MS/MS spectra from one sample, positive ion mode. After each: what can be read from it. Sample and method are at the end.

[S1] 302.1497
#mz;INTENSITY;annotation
159.0914;100;C10H11N2+ (loss of C6H9NO3)
132.0806;62;C9H10N+ (loss of C7H10N2O3)
70.0651;40;C4H8N+
285.1229;27;C16H17N2O3+ (loss of NH3)
170.0596;22;C11H8NO+ (loss of C5H12N2O2)
114.0548;22;C5H8NO2+ (loss of C11H12N2O)
130.0649;22;C9H8N+ (loss of C7H12N2O3)
116.0704;18;C5H10NO2+ (loss of C11H10N2O)
144.0806;14;C10H10N+ (loss of C6H10N2O3)
142.0649;8;C10H8N+ (loss of C6H12N2O3)
160.0754;8;C10H10NO+ (loss of C6H10N2O2)
302.1506;6;precursor
125.0706;5;C6H9N2O+ (loss of C10H11NO2)
115.0539;4;C9H7+ (loss of C7H13N3O3)
-> [M+H]+ of C16H19N3O3; probably trp-pro, NC(Cc1c[nH]c2ccccc12)C(=O)N1CCCC1C(=O)O or a near isomer. CE 27.5.
Possible structures for C16H19N3O3 [M+H]+ (probability): 0.83 trp-pro, NC(Cc1c[nH]c2ccccc12)C(=O)N1CCCC1C(=O)O; 0.17 not listed

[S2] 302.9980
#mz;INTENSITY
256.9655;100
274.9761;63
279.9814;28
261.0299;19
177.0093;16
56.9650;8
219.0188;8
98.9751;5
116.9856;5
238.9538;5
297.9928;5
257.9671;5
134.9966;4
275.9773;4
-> Reads as metal adduct ion. CE 27.5.

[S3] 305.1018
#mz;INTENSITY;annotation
139.0388;100;C7H7O3+ (loss of C9H10O3)
137.0595;59;C8H9O2+ (loss of C8H8O4)
147.0437;23;C9H7O2+ (loss of C7H10O4)
70.0650;8;
119.0490;7;C8H7O+ (loss of C8H10O5)
86.0963;5;
84.0807;5;
175.0751;5;C11H11O2+ (loss of C5H6O4)
111.0439;5;C6H7O2+ (loss of C10H10O4)
107.0488;5;C7H7O+ (loss of C9H10O5)
122.0359;5;
95.0490;4;C6H7O+
179.0701;4;C10H11O3+ (loss of C6H6O3)
-> Tentatively Symplocosidin, COc1cc(C2Oc3cc(O)cc(O)c3CC2O)ccc1O (C16H16O6, [M+H]+). CE 27.5.
Possible structures for C16H16O6 [M+H]+ (probability): 0.55 Symplocosidin, COc1cc(C2Oc3cc(O)cc(O)c3CC2O)ccc1O; 0.10 4'-O-Methylcatechin, COc1ccc(C2Oc3cc(O)cc(O)c3CC2O)cc1O; 0.35 not listed

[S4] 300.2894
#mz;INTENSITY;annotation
300.2889;100;precursor
132.1015;38;C6H14NO2+ (loss of C12H24)
114.0911;24;C6H12NO+ (loss of C12H26O)
70.0650;13;C4H8N+
57.0700;12;C4H9+
134.9961;7;
71.0854;6;C5H11+
88.0754;6;C4H10NO+
116.9857;5;
100.0755;5;C5H10NO+
199.1111;4;
98.9752;4;
130.0858;4;C6H12NO2+ (loss of C12H26)
175.1113;4;
56.9649;3;
277.0088;2;
149.0595;2;
84.0806;2;C5H10N+
95.0852;2;C7H11+
-> Likely formula C18H38NO2 ([M]+, ion C18H38NO2+). CE 27.5.
Possible structures for C18H38NO2 [M]+ (probability): 0.39 2-(4-dodecylmorpholin-4-ium-4-yl)ethanol, CCCCCCCCCCCC[N+]1(CCO)CCOCC1; 0.61 not listed

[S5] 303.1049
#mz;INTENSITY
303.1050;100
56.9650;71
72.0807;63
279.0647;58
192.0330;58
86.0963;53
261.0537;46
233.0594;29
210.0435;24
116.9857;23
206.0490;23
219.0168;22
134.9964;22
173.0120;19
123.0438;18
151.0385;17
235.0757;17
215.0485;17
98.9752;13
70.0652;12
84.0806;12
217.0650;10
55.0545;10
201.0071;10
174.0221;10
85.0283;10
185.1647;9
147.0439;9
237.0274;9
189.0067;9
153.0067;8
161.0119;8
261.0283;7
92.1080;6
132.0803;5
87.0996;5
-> Fragments with one fitting formula: 123.0438 C7H7O2+, 86.0963 C5H12N+, 85.0283 C4H5O2+, 84.0806 C5H10N+, 72.0807 C4H10N+, 70.0652 C4H8N+, 55.0545 C4H7+. No confident formula. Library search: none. CE 27.5.

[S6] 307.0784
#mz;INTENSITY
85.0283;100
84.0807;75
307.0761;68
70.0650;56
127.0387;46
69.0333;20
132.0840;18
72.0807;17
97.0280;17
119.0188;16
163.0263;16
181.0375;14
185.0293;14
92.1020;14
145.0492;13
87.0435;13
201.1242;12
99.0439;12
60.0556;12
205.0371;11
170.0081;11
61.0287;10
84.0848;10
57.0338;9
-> Fragments with one fitting formula: 170.0081 C6H4NO5+, 145.0492 C6H9O4+, 127.0387 C6H7O3+, 99.0439 C5H7O2+, 97.0280 C5H5O2+, 87.0435 C4H7O2+, 85.0283 C4H5O2+, 84.0807 C5H10N+, 72.0807 C4H10N+, 70.0650 C4H8N+, 69.0333 C4H5O+, 61.0287 C2H5O2+, 57.0338 C3H5O+. No confident formula. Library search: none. CE 27.5.

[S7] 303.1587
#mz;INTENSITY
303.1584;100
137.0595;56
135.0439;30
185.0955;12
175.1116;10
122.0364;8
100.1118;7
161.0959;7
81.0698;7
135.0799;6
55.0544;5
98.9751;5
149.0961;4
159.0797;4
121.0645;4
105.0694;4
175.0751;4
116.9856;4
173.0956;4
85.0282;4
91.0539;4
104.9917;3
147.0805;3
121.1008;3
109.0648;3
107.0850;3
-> Fragments with one fitting formula: 149.0961 C10H13O+, 135.0799 C9H11O+, 121.1008 C9H13+, 121.0645 C8H9O+, 109.0648 C7H9O+, 105.0694 C8H9+, 100.1118 C6H14N+, 91.0539 C7H7+, 85.0282 C4H5O2+, 81.0698 C6H9+, 55.0544 C4H7+. No confident formula. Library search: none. CE 27.5.

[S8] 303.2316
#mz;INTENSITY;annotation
104.9921;100;
303.2311;79;precursor
131.0855;70;C10H11+ (loss of C10H20O2)
105.0699;70;C8H9+ (loss of C12H22O2)
227.1786;67;C17H23+ (loss of C3H8O2)
107.0853;48;C8H11+ (loss of C12H20O2)
81.0695;48;C6H9+
119.0850;47;C9H11+ (loss of C11H20O2)
145.1008;44;C11H13+ (loss of C9H18O2)
159.1168;43;C12H15+ (loss of C8H16O2)
57.0700;40;C4H9+
121.1012;36;C9H13+ (loss of C11H18O2)
88.0754;36;
171.1164;35;C13H15+ (loss of C7H16O2)
157.0999;33;
185.1323;21;C14H17+ (loss of C6H14O2)
245.1894;20;C17H25O+ (loss of C3H6O)
91.0540;20;C7H7+
95.0853;19;C7H11+
109.1011;19;C8H13+ (loss of C12H18O2)
79.0541;18;C6H7+
56.9650;17;
147.1169;16;C11H15+ (loss of C9H16O2)
134.9959;15;
285.2228;14;
177.0072;14;
69.0699;14;C5H9+
98.9751;13;
93.0691;13;C7H9+
116.9858;13;
133.1011;12;C10H13+ (loss of C10H18O2)
262.9818;12;
99.0806;12;C6H11O+
117.0698;12;C9H9+ (loss of C11H22O2)
84.9596;11;
143.0854;11;C11H11+ (loss of C9H20O2)
-> Ion formula C20H31O2+; adduct and structure open. CE 27.5.
Possible structures for C20H30O2 [M+H]+ (probability): 0.15 Mibolerone, CC1CC2=CC(=O)CCC2C2CCC3(C)C(CCC3(C)O)C12; 0.85 not listed

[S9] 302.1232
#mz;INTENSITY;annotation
140.0704;100;C7H10NO2+ (loss of C6H10O5)
95.0489;86;C6H7O+
67.0542;61;C5H7+
112.0754;58;C6H10NO+ (loss of C7H10O6)
97.0282;43;C5H5O2+
182.0808;42;C9H12NO3+ (loss of C4H8O4)
85.0282;41;C4H5O2+
69.0334;29;C4H5O+
86.0962;22;C5H12N+
70.0651;21;C4H8N+
84.0806;17;C5H10N+
72.0806;17;C4H10N+
177.0068;14;
69.0699;12;C5H9+
206.0806;11;C11H12NO3+ (loss of C2H8O4)
56.9650;11;
81.0333;10;C5H5O+
116.9857;10;
84.0443;10;C4H6NO+
113.0592;10;C6H9O2+ (loss of C7H11NO5)
134.9960;9;
98.9751;9;
129.1020;9;
109.0284;8;C6H5O2+ (loss of C7H15NO5)
189.0071;6;
158.9965;6;
219.0167;6;
154.0858;6;C8H12NO2+ (loss of C5H8O5)
61.0285;5;C2H5O2+
57.0336;5;C3H5O+
88.0393;5;C3H6NO2+
116.0701;5;C5H10NO2+ (loss of C8H10O5)
161.0116;5;
-> Likely formula C13H19NO7 ([M+H]+, ion C13H20NO7+). CE 27.5.
Possible structures for C13H19NO7 [M+H]+ (probability): 0.39 CCC1=C(C)C(=O)N(C2OC(CO)C(O)C(O)C2O)C1=O; 0.61 not listed

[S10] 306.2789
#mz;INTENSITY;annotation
72.0443;100;C3H6NO+
137.0595;58;
67.0543;44;C5H7+
81.0697;38;C6H9+
95.0853;24;C7H11+
55.0545;13;C4H7+
79.0542;12;C6H7+
69.0698;9;C5H9+
109.1010;9;C8H13+ (loss of C12H23NO)
93.0696;9;C7H9+
306.2773;9;precursor
57.0701;7;C4H9+
114.0912;7;C6H12NO+ (loss of C14H24)
128.1065;6;C7H14NO+ (loss of C13H22)
107.0699;6;
122.0359;6;
142.1225;5;C8H16NO+ (loss of C12H20)
89.0594;4;
123.1168;4;C9H15+ (loss of C11H21NO)
-> Probably FA 18:3 amide of dimethylamine, C20H35NO, as [M+H]+. CE 27.5.

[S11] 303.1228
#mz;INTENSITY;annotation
137.0595;100;C8H9O2+ (loss of C9H10O3)
122.0360;13;C7H6O2+•
86.0963;7;
84.0807;5;
70.0651;4;
94.0412;4;
-> Likely formula C17H18O5 ([M+H]+, ion C17H19O5+). CE 27.5.

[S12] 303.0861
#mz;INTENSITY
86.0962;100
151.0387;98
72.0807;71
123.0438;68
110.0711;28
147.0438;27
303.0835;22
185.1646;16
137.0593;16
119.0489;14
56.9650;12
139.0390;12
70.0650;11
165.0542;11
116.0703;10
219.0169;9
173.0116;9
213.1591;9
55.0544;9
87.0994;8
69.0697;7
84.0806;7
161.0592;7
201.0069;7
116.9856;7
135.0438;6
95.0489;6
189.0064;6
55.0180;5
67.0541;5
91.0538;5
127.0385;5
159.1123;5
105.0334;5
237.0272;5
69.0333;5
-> Fragments with one fitting formula: 139.0390 C7H7O3+, 123.0438 C7H7O2+, 116.0703 C5H10NO2+, 110.0711 C5H8N3+, 95.0489 C6H7O+, 86.0962 C5H12N+, 84.0806 C5H10N+, 72.0807 C4H10N+, 70.0650 C4H8N+, 69.0697 C5H9+, 55.0544 C4H7+. No confident formula. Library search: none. CE 27.5.

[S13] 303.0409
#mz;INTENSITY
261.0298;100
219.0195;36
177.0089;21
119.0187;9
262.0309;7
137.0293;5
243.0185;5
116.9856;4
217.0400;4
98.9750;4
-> Precursor loses C2H2O to 261.0298. Tentative formulas, best first: C12H12N2NaO4S+ 0.14. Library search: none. CE 27.5.

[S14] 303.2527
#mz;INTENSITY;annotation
57.0701;100;C4H9+
71.0854;60;C5H11+
285.2425;35;C17H33O3+ (loss of H2O)
95.0852;33;C7H11+
104.9921;29;
81.0696;28;C6H9+
85.1010;28;C6H13+
67.0542;27;C5H7+
69.0697;24;C5H9+
72.0441;20;
211.2050;20;C14H27O+ (loss of C3H8O3)
55.0545;19;C4H7+
83.0853;8;C6H11+
109.1012;6;C8H13+ (loss of C9H22O4)
57.0336;5;C3H5O+
93.0695;5;C7H9+
69.0731;4;
111.1162;4;C8H15+ (loss of C9H20O4)
160.9016;4;
245.8187;4;
-> A weak lead: MG 14:0, C17H34O4, [M+H]+. CE 27.5.

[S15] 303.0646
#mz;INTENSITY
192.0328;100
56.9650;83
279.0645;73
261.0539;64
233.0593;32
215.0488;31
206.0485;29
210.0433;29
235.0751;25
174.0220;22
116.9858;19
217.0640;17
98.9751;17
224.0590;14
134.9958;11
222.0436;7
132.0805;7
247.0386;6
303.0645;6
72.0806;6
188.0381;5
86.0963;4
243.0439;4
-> Likely calcium adduct ion: CaC13H15N2O4+. CE 27.5.

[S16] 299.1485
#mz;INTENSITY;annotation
107.0853;100;C8H11+ (loss of C7H12O6)
69.0335;82;C4H5O+
135.0801;51;C9H11O+ (loss of C6H12O5)
85.0282;29;C4H5O2+
83.0490;27;C5H7O+
129.0542;17;C6H9O3+ (loss of C9H14O3)
91.0539;17;C7H7+
55.0545;16;C4H7+
57.0337;15;C3H5O+
111.0439;14;C6H7O2+ (loss of C9H16O4)
116.9856;13;
105.0697;11;C8H9+ (loss of C7H14O6)
134.9961;11;
109.0645;9;C7H9O+ (loss of C8H14O5)
61.0285;9;C2H5O2+
119.0852;8;C9H11+ (loss of C6H12O6)
71.0490;8;C4H7O+
147.0652;8;C6H11O4+ (loss of C9H12O2)
55.0180;7;C3H3O+
147.0801;7;C10H11O+ (loss of C5H12O5)
79.0541;6;C6H7+
69.0699;6;C5H9+
98.9750;6;
165.0753;5;C6H13O5+ (loss of C9H10O)
81.0697;5;C6H9+
87.0438;5;C4H7O2+
95.0853;5;C7H11+
-> Likely formula C15H22O6 ([M+H]+, ion C15H23O6+). CE 27.5.

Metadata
Organism listed for the study: Manihot esculenta
Mass spectrometer: Q Exactive
Project: Reference metabolome of Manihot esculenta, several tissues, redundant spectra removed
